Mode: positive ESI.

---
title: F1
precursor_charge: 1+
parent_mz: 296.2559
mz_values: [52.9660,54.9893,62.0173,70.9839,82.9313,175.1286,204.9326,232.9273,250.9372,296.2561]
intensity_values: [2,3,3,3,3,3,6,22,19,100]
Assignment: Composition C16H35NNaO2+; not identified further. This ion alone may not settle the call. RT 5.0 min.

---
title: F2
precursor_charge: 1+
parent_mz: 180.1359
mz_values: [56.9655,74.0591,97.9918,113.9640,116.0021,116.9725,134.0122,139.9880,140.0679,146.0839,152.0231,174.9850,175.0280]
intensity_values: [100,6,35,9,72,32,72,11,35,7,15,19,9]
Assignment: Composition C9H19NNaO+; not identified further. This ion alone may not settle the call. Much of the strong signal is not assigned to this ion. RT 4.6 min.

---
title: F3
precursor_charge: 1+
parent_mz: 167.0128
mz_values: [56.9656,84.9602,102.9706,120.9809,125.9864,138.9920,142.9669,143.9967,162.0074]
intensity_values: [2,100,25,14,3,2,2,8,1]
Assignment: Reads as inorganic or metal-containing ion. RT 4.6 min.

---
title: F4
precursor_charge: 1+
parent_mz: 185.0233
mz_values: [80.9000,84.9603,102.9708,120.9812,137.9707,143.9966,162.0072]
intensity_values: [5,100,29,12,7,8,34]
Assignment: Reads as calcium adduct ion (CaC5H9N2O3+). RT 4.3 min.

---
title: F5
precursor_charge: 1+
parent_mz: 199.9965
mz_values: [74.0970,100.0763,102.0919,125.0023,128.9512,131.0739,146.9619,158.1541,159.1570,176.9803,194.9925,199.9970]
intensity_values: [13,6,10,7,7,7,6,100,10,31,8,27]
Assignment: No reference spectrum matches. Formula: undetermined. RT 4.6 min.

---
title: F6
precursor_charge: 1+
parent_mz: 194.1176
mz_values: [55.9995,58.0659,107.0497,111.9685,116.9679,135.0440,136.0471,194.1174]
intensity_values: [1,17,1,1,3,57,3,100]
annotation: [null,"C3H8N+",null,null,null,"C8H7O2+ (loss of C3H9N)",null,"C11H16NO2+ (precursor)"]
Assignment: Tentatively (4-carboxyphenyl)methyl-trimethylazanium, C[N+](C)(C)Cc1ccc(C(=O)O)cc1 (C11H16NO2, [M]+). RT 4.6 min.
Chance of each structure for C11H16NO2 [M]+: (4-carboxyphenyl)methyl-trimethylazanium, C[N+](C)(C)Cc1ccc(C(=O)O)cc1: 0.58 | (3-carboxyphenyl)methyl-trimethylazanium, C[N+](C)(C)Cc1cccc(C(=O)O)c1: 0.06 | not listed: 0.36

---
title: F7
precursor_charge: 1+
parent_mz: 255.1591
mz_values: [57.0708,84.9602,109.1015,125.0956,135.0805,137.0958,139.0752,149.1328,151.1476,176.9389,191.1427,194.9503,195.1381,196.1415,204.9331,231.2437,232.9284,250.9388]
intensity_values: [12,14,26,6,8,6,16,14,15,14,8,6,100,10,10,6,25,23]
annotation: ["C4H9+",null,"C8H13+","C8H13O+","C9H11O+","C9H13O+","C8H11O2+","C11H17+","C11H19+",null,"C13H19O+ (loss of CH2O2 + H2O)",null,"C12H19O2+ (loss of C2H4O2)",null,null,null,null,null]
Assignment: Ion C14H23O4+, likely [M+H]+ of C14H22O4; structure open. RT 4.8 min.

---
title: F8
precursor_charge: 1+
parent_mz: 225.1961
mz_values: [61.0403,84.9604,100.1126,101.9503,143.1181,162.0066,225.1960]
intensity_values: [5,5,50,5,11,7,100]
annotation: [null,null,"C6H14N+ (piece *NC1CCCCC1)",null,"C7H15N2O+ (piece *NC(=O)NC1CCCCC1)",null,"C13H25N2O+ (precursor)"]
Assignment: Likely Dicyclohexylurea, O=C(NC1CCCCC1)NC1CCCCC1 (C13H24N2O, [M+H]+). RT 4.8 min.
Chance of each structure for C13H24N2O [M+H]+: Dicyclohexylurea, O=C(NC1CCCCC1)NC1CCCCC1: 0.89 | not listed: 0.11

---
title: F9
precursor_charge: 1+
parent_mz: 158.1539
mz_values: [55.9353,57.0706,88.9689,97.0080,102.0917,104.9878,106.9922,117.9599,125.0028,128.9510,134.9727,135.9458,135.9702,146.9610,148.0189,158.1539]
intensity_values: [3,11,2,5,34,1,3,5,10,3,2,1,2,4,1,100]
annotation: [null,"C4H9+",null,null,"C5H12NO+ (loss of C4H8)",null,null,null,null,null,null,null,null,null,null,"C9H20NO+ (precursor)"]
Assignment: Ion C9H20NO+, likely [M+H]+ of C9H19NO; structure open. RT 4.6 min.
Chance of each structure for C9H19NO [M+H]+: 3-methyl-N-(2-methylpropyl)butanamide, CC(C)CNC(=O)CC(C)C: 0.06 | N-(2-methylpropyl)pentanamide, CCCCC(=O)NCC(C)C: 0.06 | N,N-dibutylformamide, CCCCN(C=O)CCCC: 0.05 | not listed: 0.83

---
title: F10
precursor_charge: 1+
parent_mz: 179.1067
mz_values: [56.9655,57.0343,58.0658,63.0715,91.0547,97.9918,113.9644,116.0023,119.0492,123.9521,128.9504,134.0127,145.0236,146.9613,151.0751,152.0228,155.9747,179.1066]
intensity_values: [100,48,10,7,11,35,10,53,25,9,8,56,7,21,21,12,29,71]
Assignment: Ion C11H15O2+, likely [M+H]+ of C11H14O2; structure open. Much of the strong signal is not assigned to this ion. RT 5.1 min.

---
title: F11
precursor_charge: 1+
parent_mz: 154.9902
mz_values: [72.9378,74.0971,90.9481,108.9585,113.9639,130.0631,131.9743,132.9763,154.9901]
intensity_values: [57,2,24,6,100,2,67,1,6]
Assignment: Reads as inorganic or metal-containing ion. RT 4.4 min.

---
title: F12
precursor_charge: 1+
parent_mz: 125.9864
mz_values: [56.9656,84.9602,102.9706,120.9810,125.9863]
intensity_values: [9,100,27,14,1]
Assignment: Reads as calcium adduct ion (CaC3H4NO2+). RT 4.6 min.

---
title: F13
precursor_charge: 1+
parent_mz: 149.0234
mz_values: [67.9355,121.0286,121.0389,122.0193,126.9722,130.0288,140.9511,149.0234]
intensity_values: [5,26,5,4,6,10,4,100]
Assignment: Composition C8H5O3+; not identified further. A better scan would help confirm this. RT 4.9 min.

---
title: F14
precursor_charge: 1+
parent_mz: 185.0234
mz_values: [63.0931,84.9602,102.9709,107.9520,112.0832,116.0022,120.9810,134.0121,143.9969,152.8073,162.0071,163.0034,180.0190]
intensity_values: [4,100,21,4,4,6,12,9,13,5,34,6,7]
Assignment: Reads as calcium adduct ion (CaC5H9N2O3+). RT 4.8 min.

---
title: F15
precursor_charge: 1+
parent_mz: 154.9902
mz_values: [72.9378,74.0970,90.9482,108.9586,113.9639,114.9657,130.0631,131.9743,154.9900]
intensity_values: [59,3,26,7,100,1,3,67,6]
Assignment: Reads as inorganic or metal-containing ion. RT 4.9 min.

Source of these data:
Acquired on: Q Exactive
Sample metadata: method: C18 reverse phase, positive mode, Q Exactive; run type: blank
Data set: ONR Primary - Stool and Plasma
MassIVE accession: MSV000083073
